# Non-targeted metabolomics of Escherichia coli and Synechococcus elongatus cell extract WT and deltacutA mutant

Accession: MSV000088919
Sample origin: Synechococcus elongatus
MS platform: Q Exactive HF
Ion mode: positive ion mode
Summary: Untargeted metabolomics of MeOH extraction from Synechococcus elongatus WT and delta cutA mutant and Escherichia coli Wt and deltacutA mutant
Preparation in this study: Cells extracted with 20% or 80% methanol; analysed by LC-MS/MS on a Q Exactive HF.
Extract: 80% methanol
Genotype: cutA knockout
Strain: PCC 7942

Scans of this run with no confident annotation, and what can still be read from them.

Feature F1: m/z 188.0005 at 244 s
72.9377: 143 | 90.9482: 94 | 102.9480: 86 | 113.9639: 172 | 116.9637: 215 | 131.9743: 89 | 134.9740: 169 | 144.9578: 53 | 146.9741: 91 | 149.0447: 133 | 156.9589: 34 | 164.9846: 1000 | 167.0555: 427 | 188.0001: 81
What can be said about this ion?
Likely inorganic or metal-containing ion.

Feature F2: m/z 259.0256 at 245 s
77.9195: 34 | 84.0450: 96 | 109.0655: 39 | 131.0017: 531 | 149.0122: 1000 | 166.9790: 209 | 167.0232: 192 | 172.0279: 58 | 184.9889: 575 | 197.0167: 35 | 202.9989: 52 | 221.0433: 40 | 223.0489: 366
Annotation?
Likely metal adduct ion.

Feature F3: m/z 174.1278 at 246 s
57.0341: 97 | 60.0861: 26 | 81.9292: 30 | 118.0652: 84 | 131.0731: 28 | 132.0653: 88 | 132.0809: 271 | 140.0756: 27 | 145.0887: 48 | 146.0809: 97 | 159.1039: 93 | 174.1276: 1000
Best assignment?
[M+H]+ of C12H15N, probably 2,2,4-Trimethyl-1,2-dihydroquinoline, CC1=CC(C)(C)Nc2ccccc21.
Possible structures for C12H15N [M+H]+ (probability): 0.81 2,2,4-Trimethyl-1,2-dihydroquinoline, CC1=CC(C)(C)Nc2ccccc21; 0.19 something else

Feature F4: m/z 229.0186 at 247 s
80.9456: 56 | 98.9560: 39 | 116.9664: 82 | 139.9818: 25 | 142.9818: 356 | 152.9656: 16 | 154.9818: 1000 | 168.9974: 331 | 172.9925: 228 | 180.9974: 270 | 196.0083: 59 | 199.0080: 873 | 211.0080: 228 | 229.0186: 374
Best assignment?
Mass differences fit H2O to 211.0080, CH2O to 199.0080, C2H4O2 to 168.9974.

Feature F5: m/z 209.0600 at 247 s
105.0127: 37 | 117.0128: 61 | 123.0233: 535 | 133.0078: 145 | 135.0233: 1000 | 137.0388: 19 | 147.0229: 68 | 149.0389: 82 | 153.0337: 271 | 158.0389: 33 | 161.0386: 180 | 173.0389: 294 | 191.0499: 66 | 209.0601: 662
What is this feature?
Formula candidates: C14H9O2+ (77% of fragment height). Mass differences fit 2 H2O to 173.0389.

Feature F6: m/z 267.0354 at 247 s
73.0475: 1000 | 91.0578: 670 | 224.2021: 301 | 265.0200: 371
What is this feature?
Likely siloxane background ion.

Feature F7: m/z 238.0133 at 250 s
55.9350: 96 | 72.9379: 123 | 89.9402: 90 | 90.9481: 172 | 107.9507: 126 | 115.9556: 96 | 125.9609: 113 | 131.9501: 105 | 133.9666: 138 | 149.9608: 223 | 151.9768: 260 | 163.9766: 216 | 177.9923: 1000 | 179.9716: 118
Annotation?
Likely inorganic or metal-containing ion.

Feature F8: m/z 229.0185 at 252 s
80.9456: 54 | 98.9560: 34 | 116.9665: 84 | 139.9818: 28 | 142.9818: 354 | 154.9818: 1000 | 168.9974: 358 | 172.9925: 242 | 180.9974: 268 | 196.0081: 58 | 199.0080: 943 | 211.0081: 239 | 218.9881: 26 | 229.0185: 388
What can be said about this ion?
Mass differences fit H2O to 211.0081, CH2O to 199.0080, C2H4O2 to 168.9974.
